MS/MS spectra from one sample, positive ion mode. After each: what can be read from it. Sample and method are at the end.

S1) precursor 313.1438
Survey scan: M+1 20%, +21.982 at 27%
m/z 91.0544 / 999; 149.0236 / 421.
Benzyl butyl phthalate, CCCCOC(=O)c1ccccc1C(=O)OCc1ccccc1 or a close isomer (C19H20O4, [M+H]+). Class: Benzene and substituted derivatives. Retention 66 s. CE 30.
Candidates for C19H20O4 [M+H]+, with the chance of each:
Benzyl butyl phthalate, CCCCOC(=O)c1ccccc1C(=O)OCc1ccccc1 97%
something else 3%
Fragment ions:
m/z 91.0544 C7H7+
m/z 149.0236 C8H5O3+

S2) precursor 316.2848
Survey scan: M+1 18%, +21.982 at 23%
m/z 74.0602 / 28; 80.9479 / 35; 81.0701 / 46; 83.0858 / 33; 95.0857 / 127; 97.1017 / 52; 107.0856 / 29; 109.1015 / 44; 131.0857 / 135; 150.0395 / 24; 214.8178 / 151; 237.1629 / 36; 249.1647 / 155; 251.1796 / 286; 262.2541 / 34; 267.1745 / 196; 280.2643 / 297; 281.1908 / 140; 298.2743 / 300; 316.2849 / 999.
Ion C18H38NO3+, likely [M+H]+ of C18H37NO3; structure open. Retention 57 s. CE 30.
Fragment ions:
m/z 74.0602 C3H8NO+
m/z 81.0701 C6H9+
m/z 83.0858 C6H11+
m/z 95.0857 C7H11+
m/z 97.1017 C7H13+
m/z 107.0856 C8H11+
m/z 109.1015 C8H13+
m/z 131.0857 C10H11+
m/z 262.2541 C18H32N+
m/z 280.2643 C18H34NO+
m/z 298.2743 C18H36NO2+
m/z 316.2849 C18H38NO3+ precursor

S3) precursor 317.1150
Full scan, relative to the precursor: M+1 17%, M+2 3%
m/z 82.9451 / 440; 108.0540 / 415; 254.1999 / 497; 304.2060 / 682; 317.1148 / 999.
The ion is C16H22KO4+. Another ion of the same compound would help confirm this. Retention 72 s. CE 30.

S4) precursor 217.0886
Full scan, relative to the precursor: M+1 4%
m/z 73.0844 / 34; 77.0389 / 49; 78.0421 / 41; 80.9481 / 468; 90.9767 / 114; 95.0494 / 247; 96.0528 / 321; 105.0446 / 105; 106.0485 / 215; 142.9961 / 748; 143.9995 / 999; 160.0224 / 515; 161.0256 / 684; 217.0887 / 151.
Neutral losses: C4H8 to 161.0256. Fragments with one fitting formula: 95.0494 C6H7O+. No confident formula. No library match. Retention 54 s. CE 30.

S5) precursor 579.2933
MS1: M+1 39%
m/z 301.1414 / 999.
The ion is C32H44NaO8+. A better scan would help confirm this. Retention 72 s. CE 30.
Fragment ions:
m/z 301.1414 C16H22NaO4+

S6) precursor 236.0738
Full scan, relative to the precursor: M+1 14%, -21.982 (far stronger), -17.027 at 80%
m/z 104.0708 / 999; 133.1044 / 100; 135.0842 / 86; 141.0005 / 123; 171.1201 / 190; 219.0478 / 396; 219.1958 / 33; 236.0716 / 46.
Best ion formula, uncertain: C12H14NO2S+. Another ion of the same compound would help confirm this. Retention 54 s. CE 30.
Fragment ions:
m/z 141.0005 C6H5O2S+
m/z 219.0478 C12H11O2S+
m/z 236.0716 C12H14NO2S+ precursor

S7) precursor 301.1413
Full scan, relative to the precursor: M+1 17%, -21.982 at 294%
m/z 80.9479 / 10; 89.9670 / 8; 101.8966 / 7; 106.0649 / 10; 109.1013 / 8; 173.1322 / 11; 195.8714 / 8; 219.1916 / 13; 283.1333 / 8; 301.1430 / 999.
Best ion formula, uncertain: C16H22NaO4+. A better scan would help confirm this. Retention 47 s. CE 30.

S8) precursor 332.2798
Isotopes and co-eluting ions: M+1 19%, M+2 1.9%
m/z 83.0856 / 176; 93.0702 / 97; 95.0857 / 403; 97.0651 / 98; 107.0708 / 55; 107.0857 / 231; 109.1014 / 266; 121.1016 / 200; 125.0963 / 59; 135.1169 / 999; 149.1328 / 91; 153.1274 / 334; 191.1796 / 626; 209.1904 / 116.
Ion C18H38NO4+, likely [M+NH4]+ of C18H34O4; structure open. Retention 46 s. CE 30.
Candidates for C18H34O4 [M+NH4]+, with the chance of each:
CC(C)CC(C)(C#CC(C)(CC(C)C)OCCO)OCCO 29%
something else 71%
Fragment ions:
m/z 83.0856 C6H11+
m/z 93.0702 C7H9+
m/z 95.0857 C7H11+
m/z 97.0651 C6H9O+
m/z 107.0708 C4H11O3+
m/z 107.0857 C8H11+
m/z 109.1014 C8H13+
m/z 121.1016 C9H13+
m/z 125.0963 C8H13O+
m/z 135.1169 C10H15+
m/z 149.1328 C11H17+
m/z 153.1274 C10H17O+

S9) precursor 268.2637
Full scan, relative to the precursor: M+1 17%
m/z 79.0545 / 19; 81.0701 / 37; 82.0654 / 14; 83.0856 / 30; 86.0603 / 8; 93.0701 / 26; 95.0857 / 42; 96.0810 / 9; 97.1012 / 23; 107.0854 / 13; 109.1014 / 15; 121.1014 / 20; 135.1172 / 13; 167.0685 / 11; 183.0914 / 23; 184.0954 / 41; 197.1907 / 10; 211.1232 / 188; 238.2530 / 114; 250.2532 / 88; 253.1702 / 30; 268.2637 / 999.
The ion is C17H34NO+. Retention 61 s. CE 30.
Fragment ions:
m/z 79.0545 C6H7+
m/z 81.0701 C6H9+
m/z 82.0654 C5H8N+
m/z 83.0856 C6H11+
m/z 86.0603 C4H8NO+
m/z 93.0701 C7H9+
m/z 95.0857 C7H11+
m/z 96.0810 C6H10N+
m/z 97.1012 C7H13+
m/z 107.0854 C8H11+
m/z 109.1014 C8H13+
m/z 121.1014 C9H13+
m/z 135.1172 C10H15+
m/z 197.1907 C13H25O+
m/z 238.2530 C16H32N+
m/z 250.2532 C17H32N+
m/z 268.2637 C17H34NO+ precursor

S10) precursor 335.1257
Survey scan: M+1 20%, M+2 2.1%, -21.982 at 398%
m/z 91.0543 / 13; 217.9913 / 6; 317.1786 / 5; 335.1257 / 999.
Best ion formula, uncertain: C19H20NaO4+. Retention 66 s. CE 30.
Candidates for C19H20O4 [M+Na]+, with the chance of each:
Benzyl butyl phthalate, CCCCOC(=O)c1ccccc1C(=O)OCc1ccccc1 32%
something else 68%
Fragment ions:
m/z 91.0543 C7H7+
m/z 335.1257 C19H20NaO4+ precursor

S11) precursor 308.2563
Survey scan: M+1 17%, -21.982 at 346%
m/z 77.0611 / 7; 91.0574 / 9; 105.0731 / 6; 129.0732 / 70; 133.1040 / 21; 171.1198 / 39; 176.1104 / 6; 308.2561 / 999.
The ion is C17H35NNaO2+. Another ion of the same compound would help confirm this. Retention 61 s. CE 30.

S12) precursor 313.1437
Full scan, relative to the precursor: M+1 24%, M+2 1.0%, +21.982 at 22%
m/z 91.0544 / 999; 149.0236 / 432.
[M+H]+ of C19H20O4; probably Benzyl butyl phthalate, CCCCOC(=O)c1ccccc1C(=O)OCc1ccccc1 or a near isomer. Class: Benzene and substituted derivatives. Retention 69 s. CE 30.
Candidates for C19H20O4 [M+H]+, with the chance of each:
Benzyl butyl phthalate, CCCCOC(=O)c1ccccc1C(=O)OCc1ccccc1 84%
something else 16%
Fragment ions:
m/z 91.0544 C7H7+
m/z 149.0236 C8H5O3+

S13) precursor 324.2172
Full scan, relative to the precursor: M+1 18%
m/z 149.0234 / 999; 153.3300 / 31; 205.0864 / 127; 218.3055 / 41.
The ion is C18H30NO4+. Class: Benzene and substituted derivatives. Retention 67 s. CE 30.
Fragment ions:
m/z 149.0234 C8H5O3+

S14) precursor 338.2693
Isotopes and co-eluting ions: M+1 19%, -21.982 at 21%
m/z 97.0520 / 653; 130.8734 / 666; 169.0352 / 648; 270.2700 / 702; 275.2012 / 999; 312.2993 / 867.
Best ion formula, uncertain: C20H36NO3+. Retention 46 s. CE 30.

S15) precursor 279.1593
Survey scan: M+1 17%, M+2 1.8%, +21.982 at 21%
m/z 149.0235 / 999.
Ion C16H23O4+, likely [M+H]+ of C16H22O4; structure open. Class: Benzene and substituted derivatives. Retention 71 s. CE 30.
Candidates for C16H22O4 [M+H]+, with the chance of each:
Dibutyl phthalate, CCCCOC(=O)c1ccccc1C(=O)OCCCC 38%
Octyl hydrogen phthalate, CCCCCCCCOC(=O)c1ccccc1C(=O)O 3%
Diisobutyl phthalate, CC(C)COC(=O)c1ccccc1C(=O)OCC(C)C 3%
something else 56%
Fragment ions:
m/z 149.0235 C8H5O3+

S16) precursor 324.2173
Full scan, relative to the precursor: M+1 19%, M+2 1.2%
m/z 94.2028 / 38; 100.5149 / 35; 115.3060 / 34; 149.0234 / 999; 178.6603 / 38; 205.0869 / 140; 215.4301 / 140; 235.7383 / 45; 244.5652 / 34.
The ion is C18H30NO4+. Class: Benzene and substituted derivatives. Retention 51 s. CE 30.
Fragment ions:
m/z 149.0234 C8H5O3+

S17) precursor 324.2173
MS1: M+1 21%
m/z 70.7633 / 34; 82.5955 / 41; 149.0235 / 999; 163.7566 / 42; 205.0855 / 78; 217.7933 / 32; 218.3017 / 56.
[M+NH4]+ of C18H26O4; a weak lead is 2-O-(3-methylbutyl) 1-O-pentyl benzene-1,2-dicarboxylate, CCCCCOC(=O)c1ccccc1C(=O)OCCC(C)C or something close to it. Class: Benzene and substituted derivatives. Retention 70 s. CE 30.
Fragment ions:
m/z 149.0235 C8H5O3+

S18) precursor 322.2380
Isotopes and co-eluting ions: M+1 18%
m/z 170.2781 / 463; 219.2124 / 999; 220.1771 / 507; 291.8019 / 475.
The ion is C19H32NO3+. A better scan would help confirm this. Some main peaks are unassigned, so the spectrum may be mixed. Retention 53 s. CE 30.

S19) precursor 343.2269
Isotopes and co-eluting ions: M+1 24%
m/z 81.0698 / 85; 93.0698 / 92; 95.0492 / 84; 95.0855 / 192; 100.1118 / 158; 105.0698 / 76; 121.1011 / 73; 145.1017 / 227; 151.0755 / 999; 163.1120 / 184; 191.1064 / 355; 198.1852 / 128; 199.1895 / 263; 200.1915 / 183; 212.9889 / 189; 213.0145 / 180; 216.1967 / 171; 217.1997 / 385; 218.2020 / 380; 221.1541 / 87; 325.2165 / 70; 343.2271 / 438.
Best ion formula, uncertain: C22H31O3+. Retention 44 s. CE 30.

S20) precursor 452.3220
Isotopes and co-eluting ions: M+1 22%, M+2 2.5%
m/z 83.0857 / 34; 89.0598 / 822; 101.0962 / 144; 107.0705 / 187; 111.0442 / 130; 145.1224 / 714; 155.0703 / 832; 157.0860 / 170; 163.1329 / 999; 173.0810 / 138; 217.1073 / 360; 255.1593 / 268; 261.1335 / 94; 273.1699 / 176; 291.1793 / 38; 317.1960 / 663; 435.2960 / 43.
[M+NH4]+ of C22H42O8, probably Bis[2-(2-butoxyethoxy)ethyl] hexandioate, CCCCOCCOCCOC(=O)CCCCC(=O)OCCOCCOCCCC. Retention 60 s. CE 30.
Candidates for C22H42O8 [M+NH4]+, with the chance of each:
Bis[2-(2-butoxyethoxy)ethyl] hexandioate, CCCCOCCOCCOC(=O)CCCCC(=O)OCCOCCOCCCC 70%
bis[2-(2-butoxyethoxy)ethyl] 2-propylpropanedioate, CCCCOCCOCCOC(=O)C(CCC)C(=O)OCCOCCOCCCC 3%
something else 27%
Fragment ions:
m/z 89.0598 C4H9O2+
m/z 101.0962 C6H13O+ (piece *CCOCCCC)
m/z 107.0705 C4H11O3+
m/z 111.0442 C6H7O2+
m/z 145.1224 C8H17O2+ (piece *CCOCCOCCCC)
m/z 155.0703 C8H11O3+
m/z 157.0860 C8H13O3+
m/z 163.1329 C8H19O3+ (piece *OCCOCCOCCCC)
m/z 173.0810 C8H13O4+
m/z 217.1073 C10H17O5+
m/z 435.2960 C22H43O8+

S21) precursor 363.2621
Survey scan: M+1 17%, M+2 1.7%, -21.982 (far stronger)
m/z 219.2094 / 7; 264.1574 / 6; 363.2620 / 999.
[M+Na]+ of C19H36N2O3; a weak lead is CUDA (internal standard), O=C(O)CCCCCCCCCCCNC(=O)NC1CCCCC1 or something close to it. A better scan would help confirm this. Retention 44 s. CE 30.
Candidates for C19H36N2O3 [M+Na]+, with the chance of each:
CUDA (internal standard), O=C(O)CCCCCCCCCCCNC(=O)NC1CCCCC1 14%
methyl 11-(cyclohexylcarbamoylamino)undecanoate, COC(=O)CCCCCCCCCCNC(=O)NC1CCCCC1 4%
something else 82%
Fragment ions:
m/z 264.1574 C13H23NNaO3+
m/z 363.2620 C19H36N2NaO3+ precursor

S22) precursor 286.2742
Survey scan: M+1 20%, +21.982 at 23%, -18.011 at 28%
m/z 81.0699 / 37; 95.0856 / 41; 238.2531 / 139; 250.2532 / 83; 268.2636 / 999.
Ion C17H36NO2+, likely [M+H]+ of C17H35NO2; structure open. Class: Organooxygen compounds. Retention 60 s. CE 30.
Fragment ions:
m/z 95.0856 C7H11+
m/z 238.2531 C16H32N+
m/z 250.2532 C17H32N+
m/z 268.2636 C17H34NO+

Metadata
Sample origin: Arabidopsis thaliana
MS platform: Thermo Q Exactive HF hybrid Orbitrap
Sample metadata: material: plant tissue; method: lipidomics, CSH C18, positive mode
Data set: Arabidopsis Nit1 knockout metabolomics
